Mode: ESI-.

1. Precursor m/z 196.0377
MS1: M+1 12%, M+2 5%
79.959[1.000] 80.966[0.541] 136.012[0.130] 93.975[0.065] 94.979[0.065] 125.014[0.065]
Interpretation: Likely inorganic or metal-containing ion. Estimated probability 0.80. Observed at 2.4 min.

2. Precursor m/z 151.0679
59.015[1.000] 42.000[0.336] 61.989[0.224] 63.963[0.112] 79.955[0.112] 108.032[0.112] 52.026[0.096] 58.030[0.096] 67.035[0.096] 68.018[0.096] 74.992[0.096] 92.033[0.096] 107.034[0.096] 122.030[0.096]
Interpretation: Fragments with one fitting formula: 58.030 C2H4NO-. Observed at 2.4 min.

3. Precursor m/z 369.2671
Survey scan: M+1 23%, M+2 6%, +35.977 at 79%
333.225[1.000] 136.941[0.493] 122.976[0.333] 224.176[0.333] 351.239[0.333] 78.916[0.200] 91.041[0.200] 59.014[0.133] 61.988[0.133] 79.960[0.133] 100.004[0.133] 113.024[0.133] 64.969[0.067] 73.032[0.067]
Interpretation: Fragments with one fitting formula: 100.004 C3H2NO3-, 91.041 C3H7O3-, 59.014 C2H3O2-. Observed at 2.4 min.

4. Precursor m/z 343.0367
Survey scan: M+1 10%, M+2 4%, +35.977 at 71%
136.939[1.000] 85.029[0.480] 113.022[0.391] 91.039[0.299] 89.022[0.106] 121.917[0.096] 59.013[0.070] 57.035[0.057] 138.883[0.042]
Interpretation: Fragments with one fitting formula: 91.039 C3H7O3-, 57.035 C3H5O-. Observed at 2.5 min.

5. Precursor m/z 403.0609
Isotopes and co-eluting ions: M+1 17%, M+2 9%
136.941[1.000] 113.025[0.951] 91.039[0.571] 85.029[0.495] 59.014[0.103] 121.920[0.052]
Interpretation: Fragments with one fitting formula: 91.039 C3H7O3-, 59.014 C2H3O2-. Observed at 2.5 min.

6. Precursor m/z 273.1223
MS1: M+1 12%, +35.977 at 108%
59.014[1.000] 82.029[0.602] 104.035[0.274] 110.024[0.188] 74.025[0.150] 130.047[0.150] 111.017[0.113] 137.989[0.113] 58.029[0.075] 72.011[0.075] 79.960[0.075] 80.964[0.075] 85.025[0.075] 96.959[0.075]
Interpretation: Fragments with one fitting formula: 104.035 C3H6NO3-, 74.025 C2H4NO2-, 72.011 C2H2NO2-, 59.014 C2H3O2-, 58.029 C2H4NO-. Commonly read as 74.025 (glycinate), though other structures fit. Observed at 2.5 min.

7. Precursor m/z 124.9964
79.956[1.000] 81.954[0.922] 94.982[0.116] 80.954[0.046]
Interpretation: Likely inorganic or metal-containing ion. Estimated probability 0.80. Observed at 2.5 min.

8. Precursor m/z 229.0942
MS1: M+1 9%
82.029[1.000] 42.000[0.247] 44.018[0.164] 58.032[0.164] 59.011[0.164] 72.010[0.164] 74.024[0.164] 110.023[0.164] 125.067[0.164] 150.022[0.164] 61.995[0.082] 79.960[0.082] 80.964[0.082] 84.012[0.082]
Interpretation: Fragments with one fitting formula: 72.010 C2H2NO2-. Formula candidates: C8H13N4O4-, score 0.08. Observed at 2.5 min.

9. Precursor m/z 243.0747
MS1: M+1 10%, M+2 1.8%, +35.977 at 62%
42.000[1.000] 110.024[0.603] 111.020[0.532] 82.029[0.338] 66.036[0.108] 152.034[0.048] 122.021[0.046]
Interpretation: Fragments with one fitting formula: 66.036 C4H4N-. Formula candidates: C8H11N4O5-, score 0.15. Observed at 2.6 min.

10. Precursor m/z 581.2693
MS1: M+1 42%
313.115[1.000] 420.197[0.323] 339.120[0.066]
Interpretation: Formula candidates: C28H41N2O11-, score 0.09. Observed at 2.6 min.

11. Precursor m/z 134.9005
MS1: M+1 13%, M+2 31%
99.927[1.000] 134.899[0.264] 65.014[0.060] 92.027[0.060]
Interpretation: Likely inorganic or metal-containing ion. Estimated probability 0.80. Observed at 2.6 min.

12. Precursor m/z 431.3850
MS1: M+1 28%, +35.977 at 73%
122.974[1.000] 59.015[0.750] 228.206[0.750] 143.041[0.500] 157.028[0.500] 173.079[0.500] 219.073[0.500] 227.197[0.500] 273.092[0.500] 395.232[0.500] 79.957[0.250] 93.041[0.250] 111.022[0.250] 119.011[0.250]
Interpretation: Fragments with one fitting formula: 59.015 C2H3O2-. Observed at 2.7 min.

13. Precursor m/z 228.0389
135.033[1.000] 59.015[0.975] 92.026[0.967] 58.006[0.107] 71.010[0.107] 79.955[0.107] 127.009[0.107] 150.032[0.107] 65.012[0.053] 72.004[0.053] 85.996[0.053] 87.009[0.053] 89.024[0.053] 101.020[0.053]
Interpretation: Fragments with one fitting formula: 89.024 C3H5O3-, 87.009 C3H3O3-, 59.015 C2H3O2-. Observed at 2.7 min.

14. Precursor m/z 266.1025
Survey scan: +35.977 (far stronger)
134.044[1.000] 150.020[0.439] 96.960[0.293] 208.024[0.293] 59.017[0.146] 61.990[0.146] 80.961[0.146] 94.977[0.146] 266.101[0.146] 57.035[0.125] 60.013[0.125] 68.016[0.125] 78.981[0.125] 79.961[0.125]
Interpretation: Fragments with one fitting formula: 68.016 C3H2NO-, 57.035 C3H5O-. Observed at 2.7 min.

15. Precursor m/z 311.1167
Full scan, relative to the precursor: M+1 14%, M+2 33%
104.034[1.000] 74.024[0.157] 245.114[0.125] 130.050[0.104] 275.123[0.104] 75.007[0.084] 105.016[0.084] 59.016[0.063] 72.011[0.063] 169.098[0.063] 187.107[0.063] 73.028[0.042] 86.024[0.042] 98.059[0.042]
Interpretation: Fragments with one fitting formula: 72.011 C2H2NO2-, 59.016 C2H3O2-. Observed at 2.7 min.

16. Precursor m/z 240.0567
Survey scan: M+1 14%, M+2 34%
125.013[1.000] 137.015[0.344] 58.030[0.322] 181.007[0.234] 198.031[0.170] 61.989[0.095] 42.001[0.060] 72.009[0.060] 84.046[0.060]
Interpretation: Fragments with one fitting formula: 72.009 C2H2NO2-, 58.030 C2H4NO-. Observed at 2.7 min.

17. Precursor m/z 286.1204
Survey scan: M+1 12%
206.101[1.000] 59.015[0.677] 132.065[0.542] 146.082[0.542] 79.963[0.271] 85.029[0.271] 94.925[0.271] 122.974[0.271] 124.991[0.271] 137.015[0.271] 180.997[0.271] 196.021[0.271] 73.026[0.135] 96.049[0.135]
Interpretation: Fragments with one fitting formula: 146.082 C6H12NO3-, 59.015 C2H3O2-. Observed at 2.7 min.

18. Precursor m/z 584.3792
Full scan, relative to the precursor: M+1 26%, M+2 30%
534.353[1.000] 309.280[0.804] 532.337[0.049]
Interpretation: Formula candidates: C31H54NO9-, score 0.56. Top candidate: [M-H]- of C31H55NO9. Assuming C31H54NO9-: fragment formulas: 534.353 C30H48NO7-, 532.337 C30H46NO7-, 309.280 C20H37O2-. Observed at 2.7 min.

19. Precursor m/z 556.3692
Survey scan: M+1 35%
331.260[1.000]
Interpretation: Unknown. Observed at 2.7 min.

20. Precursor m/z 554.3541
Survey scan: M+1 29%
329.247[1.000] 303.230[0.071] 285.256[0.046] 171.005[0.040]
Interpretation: Not annotated. Observed at 2.8 min.

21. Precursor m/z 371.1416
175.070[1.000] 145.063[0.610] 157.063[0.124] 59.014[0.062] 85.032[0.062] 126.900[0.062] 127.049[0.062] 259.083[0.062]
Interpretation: Fragments with one fitting formula: 85.032 C4H5O2-, 59.014 C2H3O2-. Observed at 2.8 min.

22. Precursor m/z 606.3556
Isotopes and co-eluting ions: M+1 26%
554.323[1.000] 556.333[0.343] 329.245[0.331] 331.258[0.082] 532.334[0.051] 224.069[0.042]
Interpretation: Formula candidates: C33H53NO7P-, score 0.48. Observed at 2.9 min.

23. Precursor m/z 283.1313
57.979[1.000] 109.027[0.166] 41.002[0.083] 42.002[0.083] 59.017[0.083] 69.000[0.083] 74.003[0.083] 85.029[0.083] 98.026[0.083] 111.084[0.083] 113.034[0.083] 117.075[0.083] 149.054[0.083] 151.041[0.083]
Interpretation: Fragments with one fitting formula: 111.084 C7H11O-, 41.002 C2HO-. Observed at 2.9 min.

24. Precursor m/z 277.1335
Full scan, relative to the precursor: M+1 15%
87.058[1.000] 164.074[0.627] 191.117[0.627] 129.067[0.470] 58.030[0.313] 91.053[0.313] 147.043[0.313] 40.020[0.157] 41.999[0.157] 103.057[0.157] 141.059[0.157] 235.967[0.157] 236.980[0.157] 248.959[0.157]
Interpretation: Fragments with one fitting formula: 103.057 C8H7-, 87.058 C3H7N2O-, 58.030 C2H4NO-, 40.020 C2H2N-. Observed at 3.0 min.

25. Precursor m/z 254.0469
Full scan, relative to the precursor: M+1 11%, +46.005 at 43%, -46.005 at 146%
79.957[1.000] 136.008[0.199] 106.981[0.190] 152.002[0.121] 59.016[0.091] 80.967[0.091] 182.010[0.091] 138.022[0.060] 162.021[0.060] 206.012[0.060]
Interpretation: Formula candidates: C11H12NO4S-, score 0.52. Assuming C11H12NO4S-: fragment formulas: 152.002 C3H6NO4S-, 138.022 C6H4NO3-, 136.008 C3H6NO3S-, 106.981 C2H3O3S-, 80.967 HO3S-, 59.016 C2H3O2-. Observed at 3.0 min.

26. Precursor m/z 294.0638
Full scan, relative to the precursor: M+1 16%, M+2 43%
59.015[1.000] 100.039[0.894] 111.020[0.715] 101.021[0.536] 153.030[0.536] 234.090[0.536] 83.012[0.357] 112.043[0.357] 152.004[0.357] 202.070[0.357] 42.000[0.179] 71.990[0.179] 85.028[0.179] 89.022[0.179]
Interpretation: Fragments with one fitting formula: 112.043 C5H6NO2-, 59.015 C2H3O2-. Observed at 3.0 min.

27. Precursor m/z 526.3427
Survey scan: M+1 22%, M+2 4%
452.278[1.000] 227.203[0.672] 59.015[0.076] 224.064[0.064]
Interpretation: Fragments with one fitting formula: 59.015 C2H3O2-. Formula candidates: C34H44N3O2-, score 0.09. Observed at 3.0 min.

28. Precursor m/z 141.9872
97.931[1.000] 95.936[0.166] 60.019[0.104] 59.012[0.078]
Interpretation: Likely inorganic or metal-containing ion. Estimated probability 0.80. Observed at 3.0 min.

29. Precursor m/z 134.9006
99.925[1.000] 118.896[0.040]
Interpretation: Likely inorganic or metal-containing ion. A better scan would help confirm this. Estimated probability 0.78. Observed at 3.0 min.

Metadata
Sample origin: Haliotis discus hannai
Instrument: ABI Sciex 5600 TripleTOF
Treatment: 31 °C acute heat for 3 hours
Method: negative ion mode, HILIC
Material: hepatopancreas
Acclimation: 30 °C for 62 days
This injection: heat exposure: group H exposure to 31°C for 3hours; chromatography: HILIC; Acquity UPLC BEH Amide (100 x 2.1mm, 1.7µm)
Project: Metabolomics Adaptation of Juvenile Pacific Abalone Haliotis discus hannai to Heat Stress
